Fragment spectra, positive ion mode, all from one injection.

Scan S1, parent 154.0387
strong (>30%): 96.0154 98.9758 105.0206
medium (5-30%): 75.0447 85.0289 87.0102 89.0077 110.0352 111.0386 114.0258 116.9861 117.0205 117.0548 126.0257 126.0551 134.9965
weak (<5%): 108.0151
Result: Small ions: 85.0289 C4H5O2+, 75.0447 C3H7O2+. RT 2.2 min.

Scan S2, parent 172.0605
strong (>30%): 102.0554 [C4H8NO2+]
medium (5-30%): 70.0658 [C4H8N+] 84.0450 [C4H6NO+] 86.0606 [C4H8NO+] 88.0398 [C3H6NO2+] 98.0605 [C5H8NO+] 112.0760 112.0874 126.0552 [C6H8NO2+] 130.0500 [C5H8NO3+] 130.0865
weak (<5%): 84.0815 [C5H10N+] 105.0208 126.0915 126.1278
Result: Ion formula C7H10NO4+; adduct and structure open. This scan alone may not settle the call. (p = 0.98). RT 2.2 min.
Possible structures (probability): N-acetyl-dl-glutamic acid, CC(=O)NC(CCC(=O)O)C(=O)O as [M+H-H2O]+ 0.06 | CC(=O)C(=O)NC(C(=O)O)C(C)O as [M+H-H2O]+ (in silico) 0.05 | 2-(ethynylamino)pentanedioic acid, C#CNC(CCC(=O)O)C(=O)O as [M+H]+ 0.05 | 1-oxaldehydoylpyrrolidine-2-carboxylic acid, O=CC(=O)N1CCCC1C(=O)O as [M+H]+ 0.03 | none of these 0.81

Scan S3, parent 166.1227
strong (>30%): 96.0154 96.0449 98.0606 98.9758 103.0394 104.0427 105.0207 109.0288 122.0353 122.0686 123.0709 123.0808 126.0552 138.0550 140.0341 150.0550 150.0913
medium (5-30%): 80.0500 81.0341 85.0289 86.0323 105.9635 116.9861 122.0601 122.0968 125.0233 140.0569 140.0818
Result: Ion formula probably C10H16NO+. Much of the strong signal is not assigned to this ion. RT 2.2 min.

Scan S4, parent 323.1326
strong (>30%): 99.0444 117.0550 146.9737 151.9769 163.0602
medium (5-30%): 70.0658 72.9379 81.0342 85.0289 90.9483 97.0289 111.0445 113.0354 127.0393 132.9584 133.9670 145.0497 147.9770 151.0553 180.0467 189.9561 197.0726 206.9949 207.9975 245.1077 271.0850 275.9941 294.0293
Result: Small ions: 145.0497 C6H9O4+, 127.0393 C6H7O3+, 117.0550 C5H9O3+, 111.0445 C6H7O2+, 99.0444 C5H7O2+, 97.0289 C5H5O2+, 85.0289 C4H5O2+, 81.0342 C5H5O+, 70.0658 C4H8N+. RT 2.2 min.

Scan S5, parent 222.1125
strong (>30%): 107.0497 [C7H7O+] 121.0652 [C8H9O+] 132.0808 [C9H10N+] 135.0443 [C8H7O2+] 136.0760 [C8H10NO+] 150.0914 [C9H12NO+] 164.0707 [C9H10NO2+] 178.0844 178.0980 206.0814 [C11H12NO3+]
medium (5-30%): 70.0657 [C4H8N+] 72.0815 [C4H10N+] 79.0546 [C6H7+] 87.0444 [C4H7O2+] 91.0548 [C7H7+] 96.0449 [C5H6NO+] 106.0655 [C7H8N+] 114.0552 [C5H8NO2+] 114.0669 116.9864 119.0492 [C8H7O+] 126.0549 [C6H8NO2+] 137.0598 [C8H9O2+] 138.0552 [C7H8NO2+] 152.0708 [C8H10NO2+] 160.0755 [C10H10NO+] 178.1223 [C11H16NO+] 196.0966 [C10H14NO3+]
Result: C12H16NO3+; most likely C12H15NO3 as [M+H]+. No structure assigned. (p = 0.83). RT 2.3 min.

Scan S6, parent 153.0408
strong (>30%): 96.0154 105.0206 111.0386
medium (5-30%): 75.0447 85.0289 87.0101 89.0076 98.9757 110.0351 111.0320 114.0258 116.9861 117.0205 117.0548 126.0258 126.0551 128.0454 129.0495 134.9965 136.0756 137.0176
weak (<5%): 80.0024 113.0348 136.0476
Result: C5H5N4O2+; most likely C5H4N4O2 as [M+H]+. No structure assigned. Much of the strong signal is not assigned to this ion. RT 2.3 min.

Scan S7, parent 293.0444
strong (>30%): 123.0235 135.0234 147.0233 149.0026 149.0390 176.9976 177.0336 195.0080
medium (5-30%): 97.0079 105.0130 121.0078 137.0390 163.0177 174.9919 175.0178 191.0125 193.0022 195.0441 [C13H7O2+] 200.9978 201.0335 204.9926 219.0447 233.0235 233.0806 235.0721 247.0022
weak (<5%): 98.9758 275.0059
Result: Ion formula probably C17H9O5+. (p = 0.84). RT 2.3 min.

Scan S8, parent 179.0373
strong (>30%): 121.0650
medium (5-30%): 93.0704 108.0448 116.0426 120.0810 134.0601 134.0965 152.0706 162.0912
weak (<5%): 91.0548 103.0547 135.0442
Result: Not annotated. RT 2.3 min.

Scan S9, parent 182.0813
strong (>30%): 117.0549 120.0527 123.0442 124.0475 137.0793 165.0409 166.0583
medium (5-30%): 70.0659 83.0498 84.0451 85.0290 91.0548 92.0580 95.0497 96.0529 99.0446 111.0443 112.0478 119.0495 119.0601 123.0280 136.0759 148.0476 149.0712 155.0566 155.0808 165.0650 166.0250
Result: Ion formula C9H12NO3+; adduct and structure open. Much of the strong signal is not assigned to this ion. RT 2.3 min.

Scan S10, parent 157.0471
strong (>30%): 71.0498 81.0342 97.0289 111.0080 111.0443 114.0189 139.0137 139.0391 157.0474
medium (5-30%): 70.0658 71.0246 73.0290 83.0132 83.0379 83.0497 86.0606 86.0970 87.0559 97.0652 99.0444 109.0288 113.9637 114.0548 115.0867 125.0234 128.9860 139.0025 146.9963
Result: Small ions: 114.0189 C4H4NO3+, 111.0080 C5H3O3+, 87.0559 C3H7N2O+, 83.0132 C4H3O2+, 73.0290 C3H5O2+. RT 2.3 min.

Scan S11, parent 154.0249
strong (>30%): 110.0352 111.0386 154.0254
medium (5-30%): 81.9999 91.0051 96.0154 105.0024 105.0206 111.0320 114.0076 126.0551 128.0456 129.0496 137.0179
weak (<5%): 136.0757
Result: Ion formula probably C5H4N3O3+. The call may need more than this one scan. RT 2.3 min.

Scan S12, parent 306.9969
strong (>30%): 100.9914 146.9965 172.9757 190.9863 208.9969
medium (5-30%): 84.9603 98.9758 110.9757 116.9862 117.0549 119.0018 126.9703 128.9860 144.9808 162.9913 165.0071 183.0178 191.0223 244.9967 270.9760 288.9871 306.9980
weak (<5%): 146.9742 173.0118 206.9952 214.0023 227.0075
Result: Probably not a sample metabolite as such: calcium adduct ion, CaC8H11O10+. (p = 0.92). RT 2.3 min.

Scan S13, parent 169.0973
strong (>30%): 70.0658 [C4H8N+] 111.0443 [C6H7O2+] 141.0408 169.0971 [C8H13N2O2+ precursor]
medium (5-30%): 72.0450 [C3H6NO+] 81.0341 [C5H5O+] 81.0706 [C6H9+] 85.0289 [C4H5O2+] 95.0496 [C6H7O+] 97.0051 98.0354 98.0605 [C5H8NO+] 99.0558 [C4H7N2O+] 106.0102 109.0287 [C6H5O2+] 109.0764 [C6H9N2+] 111.0025 113.0236 120.0076 123.0443 [C7H7O2+] 123.0919 [C7H11N2+] 125.0599 [C7H9O2+] 126.0301 141.0546 141.1022 [C7H13N2O+] 151.0392 151.0864 [C8H11N2O+] 152.0089
Result: C8H13N2O2+; most likely C8H12N2O2 as [M+H]+. No structure assigned. (p = 0.82). RT 2.3 min.
Possible structures for C8H12N2O2 [M+H]+ (probability): Cyclo(-Ala-Pro), CC1N=C(O)C2CCCN2C1=O 0.20 | none of these 0.80

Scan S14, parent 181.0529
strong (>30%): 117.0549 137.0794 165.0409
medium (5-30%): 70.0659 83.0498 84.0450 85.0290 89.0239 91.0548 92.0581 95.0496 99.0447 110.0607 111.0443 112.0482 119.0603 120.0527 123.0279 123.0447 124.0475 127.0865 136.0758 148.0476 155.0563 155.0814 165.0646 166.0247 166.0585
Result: Ion formula probably C6H13O4S+. The call may need more than this one scan. Much of the strong signal is not assigned to this ion. RT 2.3 min.

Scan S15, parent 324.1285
strong (>30%): 99.0444 [C5H7O2+] 117.0550 [C5H9O3+] 163.0600 [C6H11O5+]
medium (5-30%): 70.0657 [C4H8N+] 81.0342 [C5H5O+] 83.0497 [C5H7O+] 85.0291 [C4H5O2+] 97.0290 [C5H5O2+] 111.0445 [C6H7O2+] 127.0391 [C6H7O3+] 145.0496 [C6H9O4+] 153.0406 [C4H9O6+] 231.0925 245.1071 275.9929 289.0930 [C12H17O8+] 306.1331 307.1042
weak (<5%): 72.9940 175.1236 198.1590 203.8560
Result: Ion formula probably C12H22NO9+. (p = 0.81). RT 2.4 min.

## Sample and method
Organism listed for the study: Streptomyces
Mass spectrometer: Q Exactive
Study design: Streptomyces species, including clavulanic acid producers, were grown on solid media and extracted with methanol (M) or PBS. Extracts were compared by untargeted LC-MS/MS to link metabolites to biosynthetic gene clusters. Runs include overexpression and knockout strains versus wild type, several media, environmental samples, media controls and blanks.
This injection: genotype: wild type; extract: methanol
Project: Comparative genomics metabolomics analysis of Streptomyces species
